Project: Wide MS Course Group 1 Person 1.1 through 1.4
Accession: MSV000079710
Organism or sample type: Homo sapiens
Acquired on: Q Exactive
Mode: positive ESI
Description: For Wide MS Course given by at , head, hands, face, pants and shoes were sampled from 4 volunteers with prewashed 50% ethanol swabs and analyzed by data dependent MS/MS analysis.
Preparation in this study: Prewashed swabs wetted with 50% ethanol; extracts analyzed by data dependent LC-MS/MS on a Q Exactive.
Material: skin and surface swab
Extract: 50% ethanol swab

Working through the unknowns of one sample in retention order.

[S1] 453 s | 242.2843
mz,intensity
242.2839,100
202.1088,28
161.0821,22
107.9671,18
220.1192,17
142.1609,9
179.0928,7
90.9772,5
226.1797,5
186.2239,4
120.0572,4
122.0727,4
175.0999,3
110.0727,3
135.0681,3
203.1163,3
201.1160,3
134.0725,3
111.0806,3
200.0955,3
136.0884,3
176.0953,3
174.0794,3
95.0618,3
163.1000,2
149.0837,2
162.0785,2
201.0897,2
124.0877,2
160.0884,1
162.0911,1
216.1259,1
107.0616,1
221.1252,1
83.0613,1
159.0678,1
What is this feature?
Ion formula probably C16H36N+.

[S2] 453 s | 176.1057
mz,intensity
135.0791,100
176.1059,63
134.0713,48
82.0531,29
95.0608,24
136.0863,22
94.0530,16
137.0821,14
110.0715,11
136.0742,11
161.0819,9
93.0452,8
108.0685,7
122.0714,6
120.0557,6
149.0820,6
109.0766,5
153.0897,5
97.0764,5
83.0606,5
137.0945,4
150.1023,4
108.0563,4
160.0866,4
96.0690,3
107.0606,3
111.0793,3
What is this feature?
Fragments with one fitting formula: 134.0713 C7H8N3+, 122.0714 C6H8N3+, 120.0557 C6H6N3+, 110.0715 C5H8N3+, 109.0766 C6H9N2+.

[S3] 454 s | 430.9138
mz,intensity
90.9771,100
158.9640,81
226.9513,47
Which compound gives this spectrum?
Reads as salt cluster ion (C6H6O12Na7+).

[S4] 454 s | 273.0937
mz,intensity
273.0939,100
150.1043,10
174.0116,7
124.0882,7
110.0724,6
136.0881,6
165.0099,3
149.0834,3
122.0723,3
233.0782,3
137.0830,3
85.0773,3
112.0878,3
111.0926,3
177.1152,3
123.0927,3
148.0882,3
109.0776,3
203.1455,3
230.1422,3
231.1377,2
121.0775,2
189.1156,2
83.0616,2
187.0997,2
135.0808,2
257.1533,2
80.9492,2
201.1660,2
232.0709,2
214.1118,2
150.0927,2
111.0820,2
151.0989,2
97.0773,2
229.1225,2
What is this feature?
Fragments with one fitting formula: 135.0808 C9H11O+.

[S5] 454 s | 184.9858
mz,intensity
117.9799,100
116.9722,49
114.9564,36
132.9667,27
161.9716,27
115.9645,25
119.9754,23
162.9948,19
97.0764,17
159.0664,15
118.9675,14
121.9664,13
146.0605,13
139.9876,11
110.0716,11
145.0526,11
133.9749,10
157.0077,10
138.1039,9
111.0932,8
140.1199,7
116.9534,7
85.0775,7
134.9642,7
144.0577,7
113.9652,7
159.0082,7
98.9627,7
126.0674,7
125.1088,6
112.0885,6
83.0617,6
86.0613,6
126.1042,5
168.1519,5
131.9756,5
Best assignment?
Reads as inorganic or metal-containing ion.

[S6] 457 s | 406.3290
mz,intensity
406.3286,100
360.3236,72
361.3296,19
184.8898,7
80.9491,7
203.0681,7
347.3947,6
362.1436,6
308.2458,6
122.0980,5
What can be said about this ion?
Ion formula probably C23H45NNaO3+. This scan alone may not settle the call.
Ranked candidates for C23H45NO3 [M+Na]+: 11-(dodecanoylamino)undecanoic acid, CCCCCCCCCCCC(=O)NCCCCCCCCCCC(=O)O 6%; Serinolamide A, CCCCCCCCCCCCCC=CCCC(=O)N(C)C(CO)COC 3%; none of these 91%
Peak assignments: 360.3236 C22H43NNaO+ (loss of CH2O2); 406.3286 C23H45NNaO3+ precursor

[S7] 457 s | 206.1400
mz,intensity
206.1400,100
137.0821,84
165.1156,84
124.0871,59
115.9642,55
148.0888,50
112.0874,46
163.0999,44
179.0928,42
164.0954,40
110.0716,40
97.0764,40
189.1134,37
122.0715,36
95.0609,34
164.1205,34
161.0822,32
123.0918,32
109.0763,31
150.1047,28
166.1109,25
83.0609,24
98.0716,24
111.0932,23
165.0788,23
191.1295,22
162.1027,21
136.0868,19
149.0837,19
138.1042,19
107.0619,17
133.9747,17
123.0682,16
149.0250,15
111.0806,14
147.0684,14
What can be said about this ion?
Ion formula probably C10H16N5+.

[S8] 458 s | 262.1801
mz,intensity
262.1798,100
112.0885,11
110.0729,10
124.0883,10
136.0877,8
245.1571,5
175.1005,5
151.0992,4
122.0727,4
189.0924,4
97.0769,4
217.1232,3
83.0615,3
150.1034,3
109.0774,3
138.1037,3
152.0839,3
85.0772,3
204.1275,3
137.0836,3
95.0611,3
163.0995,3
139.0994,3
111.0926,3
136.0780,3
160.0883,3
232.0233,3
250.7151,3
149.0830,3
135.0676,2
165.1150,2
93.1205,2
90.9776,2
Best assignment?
Ion formula probably C16H24NO2+.
Peak assignments: 122.0727 C8H10O+•; 135.0676 C8H9NO+•; 137.0836 C8H11NO+•; 150.1034 C10H14O+•; 151.0992 C9H13NO+•; 152.0839 C9H12O2+•; 160.0883 C11H12O+•; 163.0995 C10H13NO+•; 165.1150 C10H15NO+•; 175.1005 C11H13NO+•; 189.0924 C12H13O2+ (loss of C4H11N); 217.1232 C14H17O2+ (loss of C2H7N); 262.1798 C16H24NO2+ precursor

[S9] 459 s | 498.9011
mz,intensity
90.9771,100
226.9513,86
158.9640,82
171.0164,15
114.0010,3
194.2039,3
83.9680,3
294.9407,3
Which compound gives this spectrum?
Reads as salt cluster ion (C7H3O10F6Na6+).

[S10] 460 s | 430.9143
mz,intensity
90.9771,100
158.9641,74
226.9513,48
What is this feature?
Reads as salt cluster ion (C6H6O12Na7+).

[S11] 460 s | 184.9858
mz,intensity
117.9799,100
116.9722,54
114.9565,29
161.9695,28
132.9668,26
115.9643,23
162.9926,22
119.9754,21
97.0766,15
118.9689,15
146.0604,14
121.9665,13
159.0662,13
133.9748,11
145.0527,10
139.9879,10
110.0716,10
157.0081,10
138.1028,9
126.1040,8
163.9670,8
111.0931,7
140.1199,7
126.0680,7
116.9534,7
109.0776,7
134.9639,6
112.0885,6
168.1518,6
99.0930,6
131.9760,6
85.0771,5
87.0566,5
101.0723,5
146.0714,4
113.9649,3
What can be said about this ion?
Reads as inorganic or metal-containing ion.

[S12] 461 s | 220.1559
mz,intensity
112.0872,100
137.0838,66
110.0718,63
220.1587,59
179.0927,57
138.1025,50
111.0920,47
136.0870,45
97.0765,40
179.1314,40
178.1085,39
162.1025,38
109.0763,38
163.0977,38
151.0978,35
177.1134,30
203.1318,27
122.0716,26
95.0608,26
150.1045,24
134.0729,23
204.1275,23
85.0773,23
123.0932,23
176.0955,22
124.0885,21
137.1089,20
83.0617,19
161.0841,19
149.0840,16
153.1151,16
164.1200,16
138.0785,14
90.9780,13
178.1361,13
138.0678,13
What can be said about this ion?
Neutral losses: C3H6 to 178.1085, C3H9N to 161.0841. Fragments with one fitting formula: 162.1025 C9H12N3+, 138.1025 C7H12N3+, 136.0870 C7H10N3+, 122.0716 C6H8N3+, 112.0872 C5H10N3+, 111.0920 C6H11N2+, 110.0718 C5H8N3+, 109.0763 C6H9N2+, 97.0765 C5H9N2+, 95.0608 C5H7N2+. Possible markers: 110.0718 (histidine immonium).

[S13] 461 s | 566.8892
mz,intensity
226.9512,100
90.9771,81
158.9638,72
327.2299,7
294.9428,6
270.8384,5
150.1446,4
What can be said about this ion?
Reads as inorganic or metal-containing ion.

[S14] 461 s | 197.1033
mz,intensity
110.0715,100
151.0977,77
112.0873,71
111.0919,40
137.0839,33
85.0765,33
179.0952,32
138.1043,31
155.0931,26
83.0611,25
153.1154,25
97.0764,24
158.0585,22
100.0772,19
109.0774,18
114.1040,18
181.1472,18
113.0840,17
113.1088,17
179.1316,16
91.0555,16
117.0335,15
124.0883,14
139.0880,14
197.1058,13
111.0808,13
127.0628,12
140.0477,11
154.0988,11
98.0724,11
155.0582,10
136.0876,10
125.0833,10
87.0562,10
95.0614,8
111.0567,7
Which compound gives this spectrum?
Likely formula C8H12N4O2 ([M+H]+, ion C8H13N4O2+).
Ranked candidates for C8H12N4O2 [M+H]+: 2-acetamido-3-(1H-imidazol-5-yl)propanamide, CC(=O)NC(Cc1cnc[nH]1)C(N)=O 9%; N-acetyl-2-amino-3-(1H-imidazol-5-yl)propanamide, CC(=O)NC(=O)C(N)Cc1cnc[nH]1 6%; CC(=N)NC(Cc1cnc[nH]1)C(=O)O (in silico) 3%; none of these 82%
Peak assignments: 83.0611 C4H7N2+ (loss of C4H6N2O2); 85.0765 C4H9N2+ (loss of C4H4N2O2); 87.0562 C3H7N2O+ (loss of C5H6N2O); 95.0614 C5H7N2+ (loss of C3H6N2O2); 97.0764 C5H9N2+ (loss of C3H4N2O2); 98.0724 C4H8N3+ (loss of C4H5NO2); 110.0715 C5H8N3+ (loss of C3H5NO2); 111.0919 C6H11N2+ (loss of C2H2N2O2); 112.0873 C5H10N3+ (loss of C3H3NO2); 125.0833 C5H9N4+ (loss of C3H4O2); 136.0876 C7H10N3+ (loss of CH3NO2); 139.0880 C7H11N2O+ (loss of CH2N2O); 151.0977 C7H11N4+ (loss of CH2O2); 154.0988 C7H12N3O+ (loss of HNCO); 155.0931 C6H11N4O+ (loss of C2H2O); 197.1058 C8H13N4O2+ precursor

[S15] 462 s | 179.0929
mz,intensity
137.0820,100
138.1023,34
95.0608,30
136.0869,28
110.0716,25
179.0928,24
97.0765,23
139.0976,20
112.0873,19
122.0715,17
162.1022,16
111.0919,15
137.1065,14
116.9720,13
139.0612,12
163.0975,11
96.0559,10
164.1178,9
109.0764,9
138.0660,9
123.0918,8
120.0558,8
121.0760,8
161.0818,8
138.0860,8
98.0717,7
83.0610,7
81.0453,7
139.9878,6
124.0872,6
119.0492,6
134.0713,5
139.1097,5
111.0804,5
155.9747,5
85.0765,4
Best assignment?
Likely formula C8H10N4O ([M+H]+, ion C8H11N4O+).
Peak assignments: 81.0453 C4H5N2+ (loss of C4H6N2O); 83.0610 C4H7N2+ (loss of C4H4N2O); 85.0765 C4H9N2+ (loss of C4H2N2O); 95.0608 C5H7N2+ (loss of C3H4N2O); 96.0559 C4H6N3+ (loss of C4H5NO); 97.0765 C5H9N2+ (loss of C3H2N2O); 98.0717 C4H8N3+ (loss of C4H3NO); 109.0764 C6H9N2+ (loss of C2H2N2O); 110.0716 C5H8N3+ (loss of C3H3NO); 111.0919 C6H11N2+ (loss of C2N2O); 112.0873 C5H10N3+ (loss of C3HNO); 120.0558 C6H6N3+ (loss of C2H5NO); 121.0760 C7H9N2+ (loss of CH2N2O); 122.0715 C6H8N3+ (loss of C2H3NO); 123.0918 C7H11N2+ (loss of CN2O); 124.0872 C6H10N3+ (loss of C2HNO); 134.0713 C7H8N3+ (loss of CH3NO); 136.0869 C7H10N3+ (loss of HNCO); 137.0820 C6H9N4+ (loss of C2H2O); 138.0660 C6H8N3O+ (loss of C2H3N); 139.0612 C5H7N4O+ (loss of C3H4); 161.0818 C8H9N4+ (loss of H2O); 179.0928 C8H11N4O+ precursor

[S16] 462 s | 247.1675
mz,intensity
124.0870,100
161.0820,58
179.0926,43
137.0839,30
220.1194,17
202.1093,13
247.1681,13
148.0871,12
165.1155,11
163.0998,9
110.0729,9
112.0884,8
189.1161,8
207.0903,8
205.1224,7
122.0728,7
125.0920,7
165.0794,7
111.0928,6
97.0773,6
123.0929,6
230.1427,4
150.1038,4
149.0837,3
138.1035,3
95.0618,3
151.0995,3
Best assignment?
Ion formula probably C12H19N6+. Another ion of the same compound would help confirm this.
Peak assignments: 97.0773 C5H9N2+ (loss of C7H10N4); 111.0928 C6H11N2+ (loss of C6H8N4); 123.0929 C7H11N2+ (loss of C5H8N4); 124.0870 C6H10N3+ (loss of C6H9N3); 148.0871 C8H10N3+ (loss of C4H9N3); 161.0820 C8H9N4+ (loss of C4H10N2); 202.1093 C10H12N5+ (loss of C2H7N); 247.1681 C12H19N6+ precursor
